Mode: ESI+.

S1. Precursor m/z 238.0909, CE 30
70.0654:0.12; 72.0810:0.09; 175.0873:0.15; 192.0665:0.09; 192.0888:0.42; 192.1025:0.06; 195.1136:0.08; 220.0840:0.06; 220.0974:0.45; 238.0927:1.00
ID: Best ion formula, uncertain: C11H13N2O4+. What was isolated is the M+1 isotope of that ion.

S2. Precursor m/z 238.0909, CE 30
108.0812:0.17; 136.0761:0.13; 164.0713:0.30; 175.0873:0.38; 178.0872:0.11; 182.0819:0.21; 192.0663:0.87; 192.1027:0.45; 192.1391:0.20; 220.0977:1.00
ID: Best ion formula, uncertain: C11H13N2O4+. What was isolated is the M+1 isotope of that ion. Estimated probability 0.77.

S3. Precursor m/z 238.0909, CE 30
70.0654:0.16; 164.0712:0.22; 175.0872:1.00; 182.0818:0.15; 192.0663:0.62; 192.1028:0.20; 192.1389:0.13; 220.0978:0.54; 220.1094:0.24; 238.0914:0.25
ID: Best ion formula, uncertain: C11H13N2O4+. What was isolated is the M+1 isotope of that ion. Estimated probability 0.79.

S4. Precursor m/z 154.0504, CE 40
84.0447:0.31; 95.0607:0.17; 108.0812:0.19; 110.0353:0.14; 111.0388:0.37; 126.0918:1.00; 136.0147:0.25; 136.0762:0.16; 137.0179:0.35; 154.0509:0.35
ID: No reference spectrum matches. No confident formula. Low-mass fragments fit 110.0353 C4H4N3O+, 84.0447 C4H6NO+. Often a marker: 84.0447 (glutamate or glutamine fragment); isomers are possible.

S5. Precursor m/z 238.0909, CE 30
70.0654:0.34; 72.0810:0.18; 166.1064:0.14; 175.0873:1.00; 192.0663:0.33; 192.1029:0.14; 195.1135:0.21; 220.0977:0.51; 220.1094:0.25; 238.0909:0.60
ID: Best ion formula, uncertain: C11H13N2O4+. What was isolated is the M+1 isotope of that ion. Estimated probability 0.79.

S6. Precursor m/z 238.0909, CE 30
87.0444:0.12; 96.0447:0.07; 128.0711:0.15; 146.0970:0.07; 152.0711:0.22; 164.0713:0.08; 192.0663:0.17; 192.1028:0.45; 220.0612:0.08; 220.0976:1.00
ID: Best ion formula, uncertain: C11H13N2O4+. What was isolated is the M+1 isotope of that ion.

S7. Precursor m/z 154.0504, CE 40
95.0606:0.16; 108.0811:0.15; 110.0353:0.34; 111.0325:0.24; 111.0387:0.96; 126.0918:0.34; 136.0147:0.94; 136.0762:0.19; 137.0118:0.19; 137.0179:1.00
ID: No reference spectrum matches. No confident formula. Low-mass fragments fit 110.0353 C4H4N3O+.

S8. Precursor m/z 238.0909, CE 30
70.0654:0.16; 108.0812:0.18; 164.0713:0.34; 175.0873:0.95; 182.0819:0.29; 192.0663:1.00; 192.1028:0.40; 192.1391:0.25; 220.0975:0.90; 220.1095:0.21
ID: Best ion formula, uncertain: C11H13N2O4+. What was isolated is the M+1 isotope of that ion. Estimated probability 0.77.

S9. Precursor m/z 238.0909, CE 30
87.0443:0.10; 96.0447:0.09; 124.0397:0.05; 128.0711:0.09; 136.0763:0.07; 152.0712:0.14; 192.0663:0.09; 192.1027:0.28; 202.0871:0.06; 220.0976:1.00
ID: Best ion formula, uncertain: C11H13N2O4+. What was isolated is the M+1 isotope of that ion.

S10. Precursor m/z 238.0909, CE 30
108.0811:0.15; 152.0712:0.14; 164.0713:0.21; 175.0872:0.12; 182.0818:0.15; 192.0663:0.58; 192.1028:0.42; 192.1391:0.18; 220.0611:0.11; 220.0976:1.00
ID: Best ion formula, uncertain: C11H13N2O4+. What was isolated is the M+1 isotope of that ion.

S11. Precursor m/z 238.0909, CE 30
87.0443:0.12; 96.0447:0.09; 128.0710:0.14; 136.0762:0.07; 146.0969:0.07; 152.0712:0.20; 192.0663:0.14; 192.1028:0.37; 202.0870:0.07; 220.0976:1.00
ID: Best ion formula, uncertain: C11H13N2O4+. What was isolated is the M+1 isotope of that ion.

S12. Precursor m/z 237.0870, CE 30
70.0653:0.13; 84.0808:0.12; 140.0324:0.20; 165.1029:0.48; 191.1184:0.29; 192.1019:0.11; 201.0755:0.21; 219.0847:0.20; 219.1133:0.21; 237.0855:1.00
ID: Best ion formula, uncertain: C11H13N2O4+. A better scan would help confirm this.

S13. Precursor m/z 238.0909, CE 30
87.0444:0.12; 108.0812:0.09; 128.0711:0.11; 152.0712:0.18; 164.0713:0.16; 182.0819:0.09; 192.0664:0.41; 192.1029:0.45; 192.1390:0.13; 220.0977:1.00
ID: Best ion formula, uncertain: C11H13N2O4+. What was isolated is the M+1 isotope of that ion.

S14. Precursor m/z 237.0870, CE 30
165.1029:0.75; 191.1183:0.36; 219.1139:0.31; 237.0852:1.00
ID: C11H13N2O4+; most likely C11H12N2O4 as [M+H]+. No structure assigned. A better scan would help confirm this. Estimated probability 0.78.
Annotated peaks: m/z 165.1029 C9H13N2O+ loss of C2O3

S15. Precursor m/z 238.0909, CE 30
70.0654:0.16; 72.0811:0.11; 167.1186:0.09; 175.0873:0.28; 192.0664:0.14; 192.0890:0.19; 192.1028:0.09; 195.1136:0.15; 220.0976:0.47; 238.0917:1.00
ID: Best ion formula, uncertain: C11H13N2O4+. What was isolated is the M+1 isotope of that ion.

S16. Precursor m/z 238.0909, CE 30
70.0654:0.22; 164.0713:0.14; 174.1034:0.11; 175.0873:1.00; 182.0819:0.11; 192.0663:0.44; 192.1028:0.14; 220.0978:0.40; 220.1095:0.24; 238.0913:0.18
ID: Best ion formula, uncertain: C11H13N2O4+. What was isolated is the M+1 isotope of that ion. Estimated probability 0.79.

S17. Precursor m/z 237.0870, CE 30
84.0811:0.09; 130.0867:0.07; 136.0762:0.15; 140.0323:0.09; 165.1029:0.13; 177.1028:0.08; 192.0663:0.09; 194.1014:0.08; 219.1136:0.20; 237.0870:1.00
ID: Best ion formula, uncertain: C11H13N2O4+. A better scan would help confirm this.

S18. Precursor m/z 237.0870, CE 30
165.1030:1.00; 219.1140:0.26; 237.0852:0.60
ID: Best ion formula, uncertain: C11H13N2O4+. A better scan would help confirm this. Estimated probability 0.82.
Annotated peaks: m/z 165.1030 C9H13N2O+ loss of C2O3

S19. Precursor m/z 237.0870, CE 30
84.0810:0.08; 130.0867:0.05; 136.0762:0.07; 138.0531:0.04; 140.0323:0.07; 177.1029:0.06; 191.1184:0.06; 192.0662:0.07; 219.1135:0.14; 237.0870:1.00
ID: Best ion formula, uncertain: C11H13N2O4+. A better scan would help confirm this.

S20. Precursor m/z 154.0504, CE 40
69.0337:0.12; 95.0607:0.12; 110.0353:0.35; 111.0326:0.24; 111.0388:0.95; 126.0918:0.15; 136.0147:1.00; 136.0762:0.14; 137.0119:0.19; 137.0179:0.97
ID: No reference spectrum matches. No confident formula. Low-mass fragments fit 110.0353 C4H4N3O+, 69.0337 C4H5O+.

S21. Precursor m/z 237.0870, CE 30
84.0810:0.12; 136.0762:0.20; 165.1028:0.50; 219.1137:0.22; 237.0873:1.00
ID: Best ion formula, uncertain: C11H13N2O4+. A better scan would help confirm this. Estimated probability 0.82.
Annotated peaks: m/z 84.0810 C5H10N+ | m/z 136.0762 C8H10NO+ | m/z 165.1028 C9H13N2O+ loss of C2O3 | m/z 237.0873 precursor

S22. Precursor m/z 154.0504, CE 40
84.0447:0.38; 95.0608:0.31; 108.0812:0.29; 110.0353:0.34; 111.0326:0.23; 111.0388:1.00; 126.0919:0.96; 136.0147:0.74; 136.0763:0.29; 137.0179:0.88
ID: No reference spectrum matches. No confident formula. Low-mass fragments fit 110.0353 C4H4N3O+, 84.0447 C4H6NO+. Often a marker: 84.0447 (glutamate or glutamine fragment); isomers are possible.

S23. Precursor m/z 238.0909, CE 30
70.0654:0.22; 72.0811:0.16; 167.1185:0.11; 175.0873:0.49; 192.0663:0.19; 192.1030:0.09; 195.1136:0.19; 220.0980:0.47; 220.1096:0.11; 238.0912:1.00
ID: Best ion formula, uncertain: C11H13N2O4+. What was isolated is the M+1 isotope of that ion.

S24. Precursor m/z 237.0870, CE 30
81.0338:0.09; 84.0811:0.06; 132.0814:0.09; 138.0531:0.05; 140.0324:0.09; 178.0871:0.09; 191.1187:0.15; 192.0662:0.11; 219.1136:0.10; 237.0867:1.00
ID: Best ion formula, uncertain: C11H13N2O4+. A better scan would help confirm this. Estimated probability 0.82.
Annotated peaks: m/z 81.0338 C5H5O+ | m/z 84.0811 C5H10N+ | m/z 132.0814 C9H10N+ | m/z 178.0871 C10H12NO2+ loss of CHNO2 | m/z 192.0662 C10H10NO3+ loss of CH3NO | m/z 237.0867 precursor

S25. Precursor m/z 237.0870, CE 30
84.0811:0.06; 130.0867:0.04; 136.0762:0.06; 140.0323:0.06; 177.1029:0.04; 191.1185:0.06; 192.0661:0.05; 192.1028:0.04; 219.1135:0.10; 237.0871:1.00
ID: Best ion formula, uncertain: C11H13N2O4+. A better scan would help confirm this.

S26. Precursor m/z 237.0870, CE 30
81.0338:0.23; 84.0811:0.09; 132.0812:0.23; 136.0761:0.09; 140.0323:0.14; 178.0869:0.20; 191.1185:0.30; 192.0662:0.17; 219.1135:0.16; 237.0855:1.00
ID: Best ion formula, uncertain: C11H13N2O4+. A better scan would help confirm this. Estimated probability 0.72.
Annotated peaks: m/z 81.0338 C5H5O+ | m/z 84.0811 C5H10N+ | m/z 132.0812 C9H10N+ | m/z 136.0761 C8H10NO+ | m/z 178.0869 C10H12NO2+ loss of CHNO2 | m/z 192.0662 C10H10NO3+ loss of CH3NO | m/z 237.0855 precursor

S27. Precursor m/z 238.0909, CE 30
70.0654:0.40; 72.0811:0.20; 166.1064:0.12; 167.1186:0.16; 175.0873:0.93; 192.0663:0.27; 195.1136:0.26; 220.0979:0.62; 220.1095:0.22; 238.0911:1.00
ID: Best ion formula, uncertain: C11H13N2O4+. What was isolated is the M+1 isotope of that ion. Estimated probability 0.80.

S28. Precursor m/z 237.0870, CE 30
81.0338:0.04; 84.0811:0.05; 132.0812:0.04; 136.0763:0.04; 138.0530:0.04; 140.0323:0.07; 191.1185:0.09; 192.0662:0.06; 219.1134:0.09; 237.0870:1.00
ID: Best ion formula, uncertain: C11H13N2O4+. A better scan would help confirm this.

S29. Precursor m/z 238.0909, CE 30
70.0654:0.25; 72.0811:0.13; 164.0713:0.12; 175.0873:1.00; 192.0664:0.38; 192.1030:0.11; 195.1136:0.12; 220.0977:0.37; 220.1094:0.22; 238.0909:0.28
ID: Best ion formula, uncertain: C11H13N2O4+. What was isolated is the M+1 isotope of that ion. Estimated probability 0.79.

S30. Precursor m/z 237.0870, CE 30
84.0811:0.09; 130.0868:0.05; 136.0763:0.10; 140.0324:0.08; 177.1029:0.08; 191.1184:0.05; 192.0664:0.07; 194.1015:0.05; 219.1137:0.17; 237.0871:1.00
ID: Best ion formula, uncertain: C11H13N2O4+. A better scan would help confirm this.

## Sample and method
Mass spectrometer: Thermo Orbitrap Exploris 480
Sample metadata: clinical group: healthy control; material: feces; extract: 50% methanol, C18 solid phase extraction; sample source: Fecal sample; chromatography: Reversed phase; CORTECS UPLC T3 (50 x 2.1mm, 1.6um)
Title: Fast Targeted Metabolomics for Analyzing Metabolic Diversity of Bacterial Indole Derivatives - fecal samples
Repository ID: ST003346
